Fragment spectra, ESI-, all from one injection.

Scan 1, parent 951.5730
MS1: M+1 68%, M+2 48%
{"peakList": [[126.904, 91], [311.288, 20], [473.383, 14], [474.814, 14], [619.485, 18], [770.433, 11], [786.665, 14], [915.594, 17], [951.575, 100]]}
Ion formula probably C56H84ClO10-. Another ion of the same compound would help confirm this. RT = 658 s

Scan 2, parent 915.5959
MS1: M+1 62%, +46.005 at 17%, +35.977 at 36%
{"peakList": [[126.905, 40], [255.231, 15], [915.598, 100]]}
Ion formula probably C56H83O10-. A better scan would help confirm this. RT = 660 s

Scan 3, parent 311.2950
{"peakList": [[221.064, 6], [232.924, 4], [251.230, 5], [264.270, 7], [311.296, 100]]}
Ion formula probably C20H39O2-. RT = 660 s

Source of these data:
Organism or sample type: Asparagopsis taxiformis
Instrument: Bruker timsTOF
Time: Summer
Sampling year: 2021
Material: gametophyte thalli
Sample metadata: site: Shikmona; chromatography: Reversed phase; Phenomenex Kinetex C18 (50 x 2.1mm,1.7um); sample source: sample
Study: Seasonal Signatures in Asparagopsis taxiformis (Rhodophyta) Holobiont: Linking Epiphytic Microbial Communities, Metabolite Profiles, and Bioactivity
